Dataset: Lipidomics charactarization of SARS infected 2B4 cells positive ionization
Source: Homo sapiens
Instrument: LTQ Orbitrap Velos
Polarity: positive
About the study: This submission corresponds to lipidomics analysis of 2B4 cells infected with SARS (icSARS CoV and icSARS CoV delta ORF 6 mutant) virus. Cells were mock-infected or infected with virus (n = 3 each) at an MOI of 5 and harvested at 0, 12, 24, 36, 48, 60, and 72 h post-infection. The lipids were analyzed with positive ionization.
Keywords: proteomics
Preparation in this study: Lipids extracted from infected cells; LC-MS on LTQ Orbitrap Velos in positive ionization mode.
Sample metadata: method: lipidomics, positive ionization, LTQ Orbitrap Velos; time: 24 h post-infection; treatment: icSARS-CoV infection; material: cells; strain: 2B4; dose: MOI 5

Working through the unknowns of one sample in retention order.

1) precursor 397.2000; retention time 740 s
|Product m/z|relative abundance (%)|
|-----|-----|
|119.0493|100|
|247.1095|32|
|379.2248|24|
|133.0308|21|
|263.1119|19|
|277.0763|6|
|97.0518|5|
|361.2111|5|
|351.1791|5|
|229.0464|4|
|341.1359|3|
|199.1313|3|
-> Ion formula probably C22H26FN4O2+. Estimated probability 0.78.
Peak assignments: m/z 351.1791 C20H23N4O2+; m/z 247.1095 C18H15O+; m/z 133.0308 C8H4FN+•; m/z 119.0493 C5H8FO2+

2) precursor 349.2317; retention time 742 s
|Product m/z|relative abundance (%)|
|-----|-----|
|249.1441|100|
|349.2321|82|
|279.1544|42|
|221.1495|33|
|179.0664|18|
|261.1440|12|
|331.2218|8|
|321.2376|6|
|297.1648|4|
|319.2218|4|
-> Tentative formulas, best first: C19H34NaO4+, score 0.36.

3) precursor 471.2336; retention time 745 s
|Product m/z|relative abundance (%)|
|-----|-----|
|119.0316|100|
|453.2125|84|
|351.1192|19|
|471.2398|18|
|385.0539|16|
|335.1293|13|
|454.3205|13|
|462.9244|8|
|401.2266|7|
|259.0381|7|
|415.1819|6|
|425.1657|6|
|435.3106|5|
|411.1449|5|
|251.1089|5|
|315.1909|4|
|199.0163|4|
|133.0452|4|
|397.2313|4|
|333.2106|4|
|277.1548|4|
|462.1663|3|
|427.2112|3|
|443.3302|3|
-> Ion formula probably C27H35O7+. A better scan would help confirm this. Some main peaks are unassigned, so the spectrum may be mixed.

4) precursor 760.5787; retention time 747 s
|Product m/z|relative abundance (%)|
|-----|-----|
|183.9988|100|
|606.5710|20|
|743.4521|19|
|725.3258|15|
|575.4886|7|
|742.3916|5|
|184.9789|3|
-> Probably PC 34:1, C42H82NO8P, as [M+H]+. Estimated probability 0.71.
Peak assignments: m/z 183.9988 C3H7NO6P+

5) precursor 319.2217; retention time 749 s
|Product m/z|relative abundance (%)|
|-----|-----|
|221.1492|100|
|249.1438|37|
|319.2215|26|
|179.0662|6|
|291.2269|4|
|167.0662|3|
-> C18H32NaO3+; most likely C18H32O3 as [M+Na]+. No structure assigned. A better scan would help confirm this. Estimated probability 0.76.
Peak assignments: m/z 319.2215 C18H32NaO3+ (precursor); m/z 291.2269 C17H32NaO2+; m/z 249.1438 C13H22NaO3+; m/z 221.1492 C12H22NaO2+; m/z 179.0662 C8H12NaO3+

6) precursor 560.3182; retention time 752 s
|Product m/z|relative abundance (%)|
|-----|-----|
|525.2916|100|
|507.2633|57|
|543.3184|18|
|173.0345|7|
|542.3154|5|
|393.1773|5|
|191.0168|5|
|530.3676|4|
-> Ion formula probably C31H46NO8+. A better scan would help confirm this. Some main peaks are unassigned, so the spectrum may be mixed.

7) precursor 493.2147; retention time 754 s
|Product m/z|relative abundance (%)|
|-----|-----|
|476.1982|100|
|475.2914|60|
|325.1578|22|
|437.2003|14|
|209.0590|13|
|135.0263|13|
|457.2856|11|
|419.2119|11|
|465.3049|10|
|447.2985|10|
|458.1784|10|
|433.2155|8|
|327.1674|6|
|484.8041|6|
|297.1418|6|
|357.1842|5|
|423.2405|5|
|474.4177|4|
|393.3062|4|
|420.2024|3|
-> Ion formula probably C27H34NaO7+. This ion alone may not settle the call. Some main peaks are unassigned, so the spectrum may be mixed.

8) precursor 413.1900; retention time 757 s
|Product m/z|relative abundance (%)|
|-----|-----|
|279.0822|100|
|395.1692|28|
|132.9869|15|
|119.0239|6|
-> Ion formula probably C22H30NaO6+. A better scan would help confirm this. Estimated probability 0.69.
Peak assignments: m/z 279.0822 C12H16NaO6+
